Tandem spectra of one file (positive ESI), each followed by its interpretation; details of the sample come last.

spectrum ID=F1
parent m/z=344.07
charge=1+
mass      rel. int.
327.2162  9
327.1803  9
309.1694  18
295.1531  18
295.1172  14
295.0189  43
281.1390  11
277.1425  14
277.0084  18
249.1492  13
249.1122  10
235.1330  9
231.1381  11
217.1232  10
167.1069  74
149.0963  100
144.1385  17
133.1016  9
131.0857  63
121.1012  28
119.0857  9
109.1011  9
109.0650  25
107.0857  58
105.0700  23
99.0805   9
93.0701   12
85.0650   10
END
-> Low-mass fragments fit 133.1016 C10H13+, 131.0857 C10H11+, 121.1012 C9H13+, 119.0857 C9H11+, 109.1011 C8H13+, 109.0650 C7H9O+, 107.0857 C8H11+, 105.0700 C8H9+, 99.0805 C6H11O+, 93.0701 C7H9+, 85.0650 C5H9O+. No confident formula. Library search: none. Observed at 480 s.

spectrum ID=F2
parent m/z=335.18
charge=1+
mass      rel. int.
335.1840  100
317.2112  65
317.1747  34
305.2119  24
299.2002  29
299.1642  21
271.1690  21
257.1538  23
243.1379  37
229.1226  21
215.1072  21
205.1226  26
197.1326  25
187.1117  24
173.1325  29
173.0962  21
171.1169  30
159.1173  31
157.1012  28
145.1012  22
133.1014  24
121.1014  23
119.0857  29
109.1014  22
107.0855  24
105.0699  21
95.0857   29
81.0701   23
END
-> Reads as calcium adduct ion (CaC14H33NO3S+). Confidence 0.52. Observed at 482 s.

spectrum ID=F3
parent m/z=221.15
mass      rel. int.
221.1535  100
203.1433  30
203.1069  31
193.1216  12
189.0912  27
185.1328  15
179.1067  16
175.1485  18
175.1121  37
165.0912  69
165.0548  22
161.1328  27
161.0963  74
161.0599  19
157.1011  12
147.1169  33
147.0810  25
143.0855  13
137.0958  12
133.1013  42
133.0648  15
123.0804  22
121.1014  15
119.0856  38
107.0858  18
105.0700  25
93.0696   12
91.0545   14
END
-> No confident formula. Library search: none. Observed at 494 s.

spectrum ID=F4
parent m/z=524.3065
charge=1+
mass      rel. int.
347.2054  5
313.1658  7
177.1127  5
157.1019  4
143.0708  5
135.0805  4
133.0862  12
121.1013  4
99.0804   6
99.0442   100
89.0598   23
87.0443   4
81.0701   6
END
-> Low-mass fragments fit 133.0862 C6H13O3+, 99.0804 C6H11O+, 99.0442 C5H7O2+, 89.0598 C4H9O2+, 81.0701 C6H9+. No confident formula. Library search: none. Observed at 498 s.

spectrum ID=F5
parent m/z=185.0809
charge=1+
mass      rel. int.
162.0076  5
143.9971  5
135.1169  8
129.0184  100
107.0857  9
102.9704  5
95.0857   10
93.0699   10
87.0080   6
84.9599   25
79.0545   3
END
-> Low-mass fragments fit 107.0857 C8H11+, 95.0857 C7H11+, 93.0699 C7H9+, 87.0080 C3H3O3+. No confident formula. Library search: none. Observed at 514 s.

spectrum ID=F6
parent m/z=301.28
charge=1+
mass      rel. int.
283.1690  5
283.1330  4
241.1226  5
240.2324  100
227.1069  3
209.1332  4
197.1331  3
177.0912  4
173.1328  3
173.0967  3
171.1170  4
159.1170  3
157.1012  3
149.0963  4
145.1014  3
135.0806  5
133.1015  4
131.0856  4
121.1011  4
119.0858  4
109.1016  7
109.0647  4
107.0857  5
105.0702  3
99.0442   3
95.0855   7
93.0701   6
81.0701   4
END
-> Low-mass fragments fit 95.0855 C7H11+, 93.0701 C7H9+. No confident formula. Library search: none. Observed at 525 s.

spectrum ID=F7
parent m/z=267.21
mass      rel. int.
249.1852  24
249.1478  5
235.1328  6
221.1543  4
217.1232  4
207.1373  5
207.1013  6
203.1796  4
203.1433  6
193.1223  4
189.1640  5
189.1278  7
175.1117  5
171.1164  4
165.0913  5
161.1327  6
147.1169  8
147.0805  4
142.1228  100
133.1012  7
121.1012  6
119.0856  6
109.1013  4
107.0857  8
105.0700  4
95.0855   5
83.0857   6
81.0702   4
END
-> Low-mass fragments fit 161.1327 C12H17+, 147.1169 C11H15+, 133.1012 C10H13+, 121.1012 C9H13+, 119.0856 C9H11+, 107.0857 C8H11+, 95.0855 C7H11+, 83.0857 C6H11+. No confident formula. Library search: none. Observed at 537 s.

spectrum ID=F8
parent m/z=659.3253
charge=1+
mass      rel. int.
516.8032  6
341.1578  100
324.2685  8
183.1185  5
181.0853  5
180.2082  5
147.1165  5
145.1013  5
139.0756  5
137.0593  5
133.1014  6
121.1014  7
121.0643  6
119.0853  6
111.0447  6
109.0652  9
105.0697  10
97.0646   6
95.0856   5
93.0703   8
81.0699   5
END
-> Low-mass fragments fit 147.1165 C11H15+, 145.1013 C11H13+, 133.1014 C10H13+, 121.1014 C9H13+, 119.0853 C9H11+, 111.0447 C6H7O2+, 109.0652 C7H9O+, 105.0697 C8H9+, 95.0856 C7H11+, 93.0703 C7H9+, 81.0699 C6H9+. No confident formula. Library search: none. Observed at 587 s.

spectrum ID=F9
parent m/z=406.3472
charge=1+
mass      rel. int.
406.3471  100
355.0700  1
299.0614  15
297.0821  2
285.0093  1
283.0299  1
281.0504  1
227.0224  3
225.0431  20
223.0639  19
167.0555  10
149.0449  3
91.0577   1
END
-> Likely siloxane background ion. Confidence 0.95. Observed at 629 s.

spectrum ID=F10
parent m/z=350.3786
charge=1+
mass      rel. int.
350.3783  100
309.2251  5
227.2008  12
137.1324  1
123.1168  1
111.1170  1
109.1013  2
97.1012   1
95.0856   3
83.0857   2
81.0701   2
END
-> Low-mass fragments fit 137.1324 C10H17+, 123.1168 C9H15+, 111.1170 C8H15+, 109.1013 C8H13+, 97.1012 C7H13+, 95.0856 C7H11+, 83.0857 C6H11+, 81.0701 C6H9+. No confident formula. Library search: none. Observed at 638 s.

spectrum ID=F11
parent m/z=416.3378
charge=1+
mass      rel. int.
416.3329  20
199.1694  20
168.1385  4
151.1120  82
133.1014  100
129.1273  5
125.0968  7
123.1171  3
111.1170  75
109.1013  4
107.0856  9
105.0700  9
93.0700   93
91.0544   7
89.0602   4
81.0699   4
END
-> Low-mass fragments fit 151.1120 C10H15O+, 133.1014 C10H13+, 125.0968 C8H13O+, 111.1170 C8H15+, 107.0856 C8H11+, 105.0700 C8H9+, 93.0700 C7H9+, 91.0544 C7H7+. No confident formula. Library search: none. Observed at 662 s.

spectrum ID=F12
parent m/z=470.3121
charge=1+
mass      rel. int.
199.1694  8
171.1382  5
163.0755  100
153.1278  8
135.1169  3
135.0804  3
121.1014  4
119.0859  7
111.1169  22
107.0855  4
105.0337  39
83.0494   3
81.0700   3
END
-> Low-mass fragments fit 153.1278 C10H17O+, 119.0859 C9H11+, 111.1169 C8H15+. No confident formula. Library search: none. Observed at 665 s.

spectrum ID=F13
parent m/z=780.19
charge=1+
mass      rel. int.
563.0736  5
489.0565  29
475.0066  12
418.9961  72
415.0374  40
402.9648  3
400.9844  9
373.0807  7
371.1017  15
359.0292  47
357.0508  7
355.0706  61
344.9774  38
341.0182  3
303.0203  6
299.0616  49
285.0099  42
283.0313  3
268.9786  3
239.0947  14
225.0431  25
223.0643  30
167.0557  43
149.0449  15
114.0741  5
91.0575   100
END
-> Likely siloxane background ion. Confidence 0.95. Observed at 667 s.

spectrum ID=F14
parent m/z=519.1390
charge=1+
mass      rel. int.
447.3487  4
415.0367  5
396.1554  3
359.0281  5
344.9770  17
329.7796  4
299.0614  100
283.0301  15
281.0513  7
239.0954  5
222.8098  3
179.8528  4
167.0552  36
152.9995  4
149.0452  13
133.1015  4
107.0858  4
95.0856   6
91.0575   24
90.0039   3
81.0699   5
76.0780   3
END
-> Likely siloxane background ion. Confidence 0.95. Observed at 672 s.

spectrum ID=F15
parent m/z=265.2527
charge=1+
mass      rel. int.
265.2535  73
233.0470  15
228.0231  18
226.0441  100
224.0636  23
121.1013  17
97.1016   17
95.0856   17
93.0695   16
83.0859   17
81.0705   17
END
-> Low-mass fragments fit 121.1013 C9H13+, 97.1016 C7H13+, 95.0856 C7H11+, 93.0695 C7H9+, 83.0859 C6H11+, 81.0705 C6H9+. No confident formula. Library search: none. Observed at 673 s.

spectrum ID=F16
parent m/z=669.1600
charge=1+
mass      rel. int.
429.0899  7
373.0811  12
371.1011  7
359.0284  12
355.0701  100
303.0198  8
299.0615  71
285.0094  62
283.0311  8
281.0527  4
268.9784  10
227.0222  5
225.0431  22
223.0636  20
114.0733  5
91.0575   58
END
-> Likely siloxane background ion. Confidence 0.95. Observed at 674 s.

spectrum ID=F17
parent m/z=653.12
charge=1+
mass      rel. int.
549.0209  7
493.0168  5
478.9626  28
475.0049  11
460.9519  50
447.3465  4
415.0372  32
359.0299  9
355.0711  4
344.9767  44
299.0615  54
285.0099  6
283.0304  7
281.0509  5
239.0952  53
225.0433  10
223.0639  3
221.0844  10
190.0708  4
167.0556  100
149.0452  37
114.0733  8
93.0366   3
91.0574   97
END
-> Likely siloxane background ion. Confidence 0.95. Observed at 696 s.

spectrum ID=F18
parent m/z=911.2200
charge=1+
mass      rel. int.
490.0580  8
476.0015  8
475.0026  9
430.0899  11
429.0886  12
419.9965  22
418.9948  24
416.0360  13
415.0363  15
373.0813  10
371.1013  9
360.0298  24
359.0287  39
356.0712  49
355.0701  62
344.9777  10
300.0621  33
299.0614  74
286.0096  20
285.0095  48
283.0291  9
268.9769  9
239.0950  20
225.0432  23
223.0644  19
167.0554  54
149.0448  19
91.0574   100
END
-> Likely siloxane background ion. Confidence 0.95. Observed at 698 s.

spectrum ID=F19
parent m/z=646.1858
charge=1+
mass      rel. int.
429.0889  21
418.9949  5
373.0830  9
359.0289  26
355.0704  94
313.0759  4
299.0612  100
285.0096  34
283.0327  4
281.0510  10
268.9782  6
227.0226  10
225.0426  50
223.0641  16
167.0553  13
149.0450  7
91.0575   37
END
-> Likely siloxane background ion. Confidence 0.95. Observed at 707 s.

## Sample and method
Source given for the study: environmental samples
MS platform: Q Exactive
Preparation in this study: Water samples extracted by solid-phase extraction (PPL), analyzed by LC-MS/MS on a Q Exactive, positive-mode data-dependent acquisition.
Extract: solid-phase extraction (PPL)
Setting: coral reef, Moorea
Material: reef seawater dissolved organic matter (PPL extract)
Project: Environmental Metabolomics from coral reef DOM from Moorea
